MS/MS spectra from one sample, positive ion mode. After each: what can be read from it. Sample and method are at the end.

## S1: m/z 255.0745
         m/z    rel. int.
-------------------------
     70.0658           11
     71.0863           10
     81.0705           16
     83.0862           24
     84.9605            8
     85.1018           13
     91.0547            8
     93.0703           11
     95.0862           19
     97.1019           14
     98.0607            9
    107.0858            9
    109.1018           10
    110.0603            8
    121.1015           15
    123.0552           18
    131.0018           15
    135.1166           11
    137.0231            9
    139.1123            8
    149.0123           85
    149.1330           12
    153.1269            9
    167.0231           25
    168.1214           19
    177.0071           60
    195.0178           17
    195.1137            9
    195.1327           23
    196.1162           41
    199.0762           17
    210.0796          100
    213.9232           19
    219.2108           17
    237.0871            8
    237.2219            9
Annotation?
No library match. Formula: undetermined. Small ions: 137.0231 C7H5O3+, 123.0552 C6H7N2O+, 110.0603 C6H8NO+, 107.0858 C8H11+, 98.0607 C5H8NO+, 93.0703 C7H9+, 91.0547 C7H7+, 81.0705 C6H9+. tR 129 s.

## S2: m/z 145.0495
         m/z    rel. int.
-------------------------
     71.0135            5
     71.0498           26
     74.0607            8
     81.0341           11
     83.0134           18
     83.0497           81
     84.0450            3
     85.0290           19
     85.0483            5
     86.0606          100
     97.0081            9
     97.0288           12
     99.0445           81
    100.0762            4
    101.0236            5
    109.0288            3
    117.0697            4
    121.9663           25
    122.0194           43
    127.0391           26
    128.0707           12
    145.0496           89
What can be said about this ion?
Composition C6H9O4+; not identified further. Confidence 1.00. tR 133 s.
Assigned peaks: m/z 71.0135 C3H3O2+ (C3H6O2 lost); m/z 71.0498 C4H7O+ (C2H2O3 lost); m/z 81.0341 C5H5O+ (CH2O2 + H2O lost); m/z 83.0134 C4H3O2+ (C2H6O2 lost); m/z 83.0497 C5H7O+ (CH2O3 lost); m/z 85.0290 C4H5O2+ (C2H4O2 lost); m/z 97.0288 C5H5O2+ (CH4O2 lost); m/z 99.0445 C5H7O2+ (CH2O2 lost); m/z 101.0236 C4H5O3+ (C2H4O lost); m/z 127.0391 C6H7O3+ (H2O lost); m/z 145.0496 precursor

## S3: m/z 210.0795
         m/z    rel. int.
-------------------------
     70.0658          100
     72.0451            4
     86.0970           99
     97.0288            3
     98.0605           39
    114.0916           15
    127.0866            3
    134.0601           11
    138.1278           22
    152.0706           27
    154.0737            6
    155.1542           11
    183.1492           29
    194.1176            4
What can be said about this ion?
Best ion formula, uncertain: C7H16NO4S+. Confidence 0.53. tR 135 s.
Candidates for C7H15NO4S [M+H]+, with the chance of each: 3[N-Morpholino]propane sulfonic acid, O=S(=O)(O)CCCN1CCOCC1: 0.36; none of these: 0.64
Assigned peaks: m/z 70.0658 C4H8N+ (C3H8O4S lost); m/z 86.0970 C5H12N+ (C2H4O4S lost); m/z 98.0605 C5H8NO+ (C2H8O3S lost); m/z 114.0916 C6H12NO+ (CH4O3S lost)

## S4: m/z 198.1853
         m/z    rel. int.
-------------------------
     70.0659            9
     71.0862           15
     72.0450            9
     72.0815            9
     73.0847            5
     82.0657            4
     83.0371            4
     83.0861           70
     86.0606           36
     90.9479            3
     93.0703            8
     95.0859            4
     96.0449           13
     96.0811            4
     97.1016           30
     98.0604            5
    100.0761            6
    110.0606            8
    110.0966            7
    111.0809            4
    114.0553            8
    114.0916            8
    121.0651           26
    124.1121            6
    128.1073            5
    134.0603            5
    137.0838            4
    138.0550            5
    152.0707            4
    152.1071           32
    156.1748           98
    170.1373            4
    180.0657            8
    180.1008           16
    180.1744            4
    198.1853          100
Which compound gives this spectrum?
Ion C12H24NO+, likely [M+H]+ of C12H23NO; structure open. Confidence 0.79. tR 135 s.
Assigned peaks: m/z 70.0659 C4H8N+ (C8H16O lost); m/z 71.0862 C5H11+ (C7H13NO lost); m/z 72.0450 C3H6NO+ (C9H18 lost); m/z 72.0815 C4H10N+ (C8H14O lost); m/z 83.0861 C6H11+ (C6H13NO lost); m/z 86.0606 C4H8NO+ (C8H16 lost); m/z 93.0703 C7H9+ (C5H15NO lost); m/z 95.0859 C7H11+ (C5H13NO lost); m/z 96.0811 C6H10N+ (C6H14O lost); m/z 97.1016 C7H13+ (C5H11NO lost); m/z 98.0604 C5H8NO+ (C7H16 lost); m/z 100.0761 C5H10NO+ (C7H14 lost); m/z 110.0966 C7H12N+ (C5H12O lost); m/z 114.0916 C6H12NO+ (C6H12 lost); m/z 124.1121 C8H14N+ (C4H10O lost); m/z 128.1073 C7H14NO+ (C5H10 lost); m/z 156.1748 C10H22N+ (C2H2O lost); m/z 198.1853 precursor

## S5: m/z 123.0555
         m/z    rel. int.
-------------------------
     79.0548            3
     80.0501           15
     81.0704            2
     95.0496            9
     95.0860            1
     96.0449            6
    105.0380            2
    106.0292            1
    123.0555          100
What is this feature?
[M+H]+ of C6H6N2O; a weak lead is Nicotinamide, NC(=O)c1cccnc1 or something close to it. Likely class: Pyridines and derivatives. Confidence 0.66. tR 136 s.
Candidates for C6H6N2O [M+H]+, with the chance of each: Nicotinamide, NC(=O)c1cccnc1: 0.41; none of these: 0.59
Assigned peaks: m/z 80.0501 C5H6N+ (HNCO lost); m/z 96.0449 C5H6NO+ (HCN lost); m/z 106.0292 C6H4NO+ (NH3 lost); m/z 123.0555 precursor

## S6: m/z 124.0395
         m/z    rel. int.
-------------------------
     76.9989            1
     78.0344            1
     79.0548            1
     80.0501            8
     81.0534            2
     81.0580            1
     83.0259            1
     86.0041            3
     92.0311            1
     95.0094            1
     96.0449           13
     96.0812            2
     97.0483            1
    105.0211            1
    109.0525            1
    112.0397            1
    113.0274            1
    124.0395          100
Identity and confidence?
[M+H]+ of C6H5NO2; a weak lead is nicotinic acid, O=C(O)c1cccnc1 or something close to it. Likely class: Pyridines and derivatives. Confidence 0.66. tR 137 s.
Candidates for C6H5NO2 [M+H]+, with the chance of each: nicotinic acid, O=C(O)c1cccnc1: 0.42; none of these: 0.58
Assigned peaks: m/z 78.0344 C5H4N+ (CH2O2 lost); m/z 80.0501 C5H6N+ (CO2 lost); m/z 96.0449 C5H6NO+ (CO lost); m/z 124.0395 precursor

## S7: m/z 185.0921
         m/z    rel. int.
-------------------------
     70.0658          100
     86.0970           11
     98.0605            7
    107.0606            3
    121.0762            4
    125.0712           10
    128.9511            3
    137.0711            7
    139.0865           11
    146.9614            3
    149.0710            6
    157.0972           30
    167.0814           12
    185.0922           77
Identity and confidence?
Ion C8H13N2O3+, likely [M+H]+ of C8H12N2O3; structure open. Confidence 0.70. tR 138 s.
Candidates for C8H12N2O3 [M+H]+, with the chance of each: O=C1NC(CO)C(=O)N2CCCC12: 0.17; none of these: 0.83
Assigned peaks: m/z 70.0658 C4H8N+ (C4H5NO3 lost); m/z 86.0970 C5H12N+ (C3HNO3 lost); m/z 98.0605 C5H8NO+ (C3H5NO2 lost); m/z 125.0712 C6H9N2O+ (C2H4O2 lost); m/z 137.0711 C7H9N2O+ (CH4O2 lost); m/z 139.0865 C7H11N2O+ (CH2O2 lost); m/z 149.0710 C8H9N2O+ (2 H2O lost); m/z 157.0972 C7H13N2O2+ (CO lost); m/z 167.0814 C8H11N2O2+ (H2O lost); m/z 185.0922 precursor

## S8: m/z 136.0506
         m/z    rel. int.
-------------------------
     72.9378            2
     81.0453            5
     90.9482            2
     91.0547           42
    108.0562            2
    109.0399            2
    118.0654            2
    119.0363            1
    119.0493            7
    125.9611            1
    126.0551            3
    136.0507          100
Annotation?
Ion C6H6N3O+, likely [M+H]+ of C6H5N3O; structure open. tR 138 s.

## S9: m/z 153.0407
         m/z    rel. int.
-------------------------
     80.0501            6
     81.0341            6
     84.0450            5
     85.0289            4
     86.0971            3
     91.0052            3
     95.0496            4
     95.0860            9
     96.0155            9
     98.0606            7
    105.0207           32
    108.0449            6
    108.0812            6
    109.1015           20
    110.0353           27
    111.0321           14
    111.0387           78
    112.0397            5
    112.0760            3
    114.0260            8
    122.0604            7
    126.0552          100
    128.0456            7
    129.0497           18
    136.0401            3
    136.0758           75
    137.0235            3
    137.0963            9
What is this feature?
Ion C5H5N4O2+, likely [M+H]+ of C5H4N4O2; structure open. Much of the strong signal is not assigned to this ion. tR 140 s.

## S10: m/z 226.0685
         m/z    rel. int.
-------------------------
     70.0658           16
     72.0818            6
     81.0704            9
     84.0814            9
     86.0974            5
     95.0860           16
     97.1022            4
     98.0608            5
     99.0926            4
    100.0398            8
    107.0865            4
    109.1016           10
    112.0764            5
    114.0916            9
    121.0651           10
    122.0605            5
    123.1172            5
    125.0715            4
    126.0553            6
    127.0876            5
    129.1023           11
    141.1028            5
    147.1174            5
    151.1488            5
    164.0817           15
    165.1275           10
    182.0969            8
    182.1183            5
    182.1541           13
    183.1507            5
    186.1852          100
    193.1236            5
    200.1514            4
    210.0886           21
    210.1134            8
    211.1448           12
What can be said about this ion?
Best ion formula, uncertain: C8H13NNaO5+. This ion alone may not settle the call. Much of the strong signal is not assigned to this ion. tR 140 s.

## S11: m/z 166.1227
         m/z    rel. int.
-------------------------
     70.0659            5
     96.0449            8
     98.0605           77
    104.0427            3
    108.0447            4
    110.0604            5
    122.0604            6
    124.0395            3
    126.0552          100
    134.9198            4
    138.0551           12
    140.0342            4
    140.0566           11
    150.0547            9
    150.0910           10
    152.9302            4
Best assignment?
Best ion formula, uncertain: C10H16NO+. Much of the strong signal is not assigned to this ion. tR 141 s.

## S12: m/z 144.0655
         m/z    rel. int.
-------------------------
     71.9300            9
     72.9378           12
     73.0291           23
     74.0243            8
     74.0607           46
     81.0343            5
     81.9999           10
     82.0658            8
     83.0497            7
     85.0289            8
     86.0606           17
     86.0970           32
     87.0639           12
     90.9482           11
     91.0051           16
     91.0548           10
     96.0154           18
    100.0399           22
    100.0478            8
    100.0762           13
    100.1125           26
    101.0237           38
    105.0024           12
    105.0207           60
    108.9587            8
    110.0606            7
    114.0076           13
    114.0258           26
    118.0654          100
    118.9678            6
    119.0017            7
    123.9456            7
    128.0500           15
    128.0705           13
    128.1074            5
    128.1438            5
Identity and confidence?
Best ion formula, uncertain: C6H10NO3+. Much of the strong signal is not assigned to this ion. tR 142 s.

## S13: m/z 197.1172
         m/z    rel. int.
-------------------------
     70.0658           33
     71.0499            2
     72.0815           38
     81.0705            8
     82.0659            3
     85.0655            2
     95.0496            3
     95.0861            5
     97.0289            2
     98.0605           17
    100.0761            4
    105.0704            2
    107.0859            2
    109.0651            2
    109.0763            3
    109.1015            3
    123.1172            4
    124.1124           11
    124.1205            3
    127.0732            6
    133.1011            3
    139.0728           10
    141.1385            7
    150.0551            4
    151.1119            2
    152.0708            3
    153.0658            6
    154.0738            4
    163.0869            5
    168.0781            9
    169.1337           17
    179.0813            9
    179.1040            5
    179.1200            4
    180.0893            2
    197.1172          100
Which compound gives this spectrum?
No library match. Formula: undetermined. Losses from the precursor: C2H2O3 to 123.1172. Small ions: 153.0658 C7H9N2O2+, 152.0708 C8H10NO2+, 151.1119 C10H15O+, 133.1011 C10H13+, 124.1124 C8H14N+, 123.1172 C9H15+, 109.1015 C8H13+, 109.0651 C7H9O+, 107.0859 C8H11+, 105.0704 C8H9+, 97.0289 C5H5O2+, 95.0861 C7H11+, 95.0496 C6H7O+. tR 142 s.

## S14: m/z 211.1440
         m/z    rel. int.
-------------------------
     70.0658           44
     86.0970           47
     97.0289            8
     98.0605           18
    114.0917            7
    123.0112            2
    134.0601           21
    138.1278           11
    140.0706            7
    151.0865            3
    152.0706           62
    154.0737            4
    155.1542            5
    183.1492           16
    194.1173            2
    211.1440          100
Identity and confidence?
[M+H]+ of C11H18N2O2; a weak lead is Cyclo(proline-leucine), CC(C)CC1NC(=O)C2CCCN2C1=O or something close to it. Likely class: Carboxylic acids and derivatives. Confidence 0.55. tR 145 s.
Candidates for C11H18N2O2 [M+H]+, with the chance of each: Cyclo(proline-leucine), CC(C)CC1NC(=O)C2CCCN2C1=O: 0.35; none of these: 0.65
Assigned peaks: m/z 70.0658 C4H8N+ (C7H11NO2 lost); m/z 86.0970 C5H12N+ (C6H7NO2 lost); m/z 97.0289 C5H5O2+ (C6H14N2 lost); m/z 98.0605 C5H8NO+ (C6H11NO lost); m/z 114.0917 C6H12NO+ (C5H7NO lost); m/z 134.0601 C8H8NO+ (C3H11NO lost); m/z 138.1278 C9H16N+ (C2H3NO2 lost); m/z 140.0706 C7H10NO2+ (C4H9N lost); m/z 151.0865 C8H11N2O+ (C3H8O lost); m/z 152.0706 C8H10NO2+ (C3H9N lost); m/z 155.1542 C9H19N2+ (C2O2 lost); m/z 183.1492 C10H19N2O+ (CO lost); m/z 211.1440 precursor

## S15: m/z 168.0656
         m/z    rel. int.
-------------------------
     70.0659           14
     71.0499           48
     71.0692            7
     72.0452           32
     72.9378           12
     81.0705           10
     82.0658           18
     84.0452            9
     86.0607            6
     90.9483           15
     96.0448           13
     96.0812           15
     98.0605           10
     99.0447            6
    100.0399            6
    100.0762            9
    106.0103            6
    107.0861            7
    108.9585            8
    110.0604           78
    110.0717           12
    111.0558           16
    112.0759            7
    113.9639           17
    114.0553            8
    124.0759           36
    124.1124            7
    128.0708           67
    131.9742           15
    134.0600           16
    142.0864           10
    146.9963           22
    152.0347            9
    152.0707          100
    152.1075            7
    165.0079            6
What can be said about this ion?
Composition C8H10NO3+; not identified further. Confidence 0.98. tR 147 s.
Assigned peaks: m/z 70.0659 C4H8N+ (C4H2O3 lost); m/z 71.0499 C4H7O+ (C4H3NO2 lost); m/z 72.0452 C3H6NO+ (C5H4O2 lost); m/z 81.0705 C6H9+ (C2HNO3 lost); m/z 82.0658 C5H8N+ (C3H2O3 lost); m/z 84.0452 C4H6NO+ (C4H4O2 lost); m/z 86.0607 C4H8NO+ (C4H2O2 lost); m/z 96.0448 C5H6NO+ (C3H4O2 lost); m/z 96.0812 C6H10N+ (C2O3 lost); m/z 98.0605 C5H8NO+ (C3H2O2 lost); m/z 99.0447 C5H7O2+ (C3H3NO lost); m/z 100.0399 C4H6NO2+ (C4H4O lost); m/z 110.0604 C6H8NO+ (C2H2O2 lost); m/z 112.0759 C6H10NO+ (C2O2 lost); m/z 114.0553 C5H8NO2+ (C3H2O lost); m/z 124.0759 C7H10NO+ (CO2 lost); m/z 152.0347 C7H6NO3+ (CH4 lost)

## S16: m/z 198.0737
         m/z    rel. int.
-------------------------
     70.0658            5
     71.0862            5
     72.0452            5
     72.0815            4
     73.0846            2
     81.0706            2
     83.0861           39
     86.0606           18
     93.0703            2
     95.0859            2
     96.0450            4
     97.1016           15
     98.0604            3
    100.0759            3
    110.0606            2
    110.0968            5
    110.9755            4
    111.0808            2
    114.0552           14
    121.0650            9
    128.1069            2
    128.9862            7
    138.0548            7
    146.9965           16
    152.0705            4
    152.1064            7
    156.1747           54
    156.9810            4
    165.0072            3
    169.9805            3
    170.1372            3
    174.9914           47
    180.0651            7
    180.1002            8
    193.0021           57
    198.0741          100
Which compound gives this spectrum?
Composition C7H13NNaO4+; not identified further. This ion alone may not settle the call. tR 148 s.

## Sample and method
Acquired on: Q Exactive
Extract: ethyl acetate
Medium: modified YMS agar
Run type: medium control
Dataset: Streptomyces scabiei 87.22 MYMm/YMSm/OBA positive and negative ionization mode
